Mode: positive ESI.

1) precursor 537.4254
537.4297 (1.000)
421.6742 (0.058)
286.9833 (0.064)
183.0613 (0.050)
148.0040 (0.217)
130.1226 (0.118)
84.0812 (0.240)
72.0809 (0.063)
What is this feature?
Small ions: 130.1226 C7H16NO+, 84.0812 C5H10N+, 72.0809 C4H10N+. Often a marker: 84.0812 (lysine or pipecolate immonium); isomers are possible. It comes off at 220 s.

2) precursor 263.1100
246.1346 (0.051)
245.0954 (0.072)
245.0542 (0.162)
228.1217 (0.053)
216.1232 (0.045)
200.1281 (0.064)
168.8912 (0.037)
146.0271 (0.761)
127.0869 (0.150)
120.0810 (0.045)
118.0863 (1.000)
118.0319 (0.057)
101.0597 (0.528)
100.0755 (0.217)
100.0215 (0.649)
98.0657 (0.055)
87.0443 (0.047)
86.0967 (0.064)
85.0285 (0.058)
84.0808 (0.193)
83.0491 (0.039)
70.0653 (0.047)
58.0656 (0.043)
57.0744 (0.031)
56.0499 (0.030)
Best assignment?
Small ions: 127.0869 C6H11N2O+, 118.0863 C5H12NO2+, 101.0597 C5H9O2+, 100.0755 C5H10NO+, 86.0967 C5H12N+, 85.0285 C4H5O2+, 84.0808 C5H10N+. Often a marker: 84.0808 (lysine or pipecolate immonium); isomers are possible. It comes off at 26 s.

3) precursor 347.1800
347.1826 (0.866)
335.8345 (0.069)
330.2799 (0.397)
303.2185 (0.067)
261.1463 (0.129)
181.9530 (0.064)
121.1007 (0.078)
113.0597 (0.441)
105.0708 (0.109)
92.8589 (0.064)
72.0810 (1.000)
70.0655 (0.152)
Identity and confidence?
Small ions: 121.1007 C9H13+, 113.0597 C6H9O2+, 72.0810 C4H10N+, 70.0655 C4H8N+. Often a marker: 70.0655 (proline immonium); isomers are possible. It comes off at 294 s.

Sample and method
Source: Mus musculus
Acquired on: Q Exactive
Run details: setting: normal light:dark cycle; material: feces; treatment: heat-killed Mycobacterium vaccae immunization (vs vehicle); strain: C57BL/6N; method: C18 reverse phase, positive mode, Q Exactive; social defeat: SD; time: day 62; latitude and longitude as deposited: 40.10 N, 107.25 W
Dataset: ONR Primary - Stool
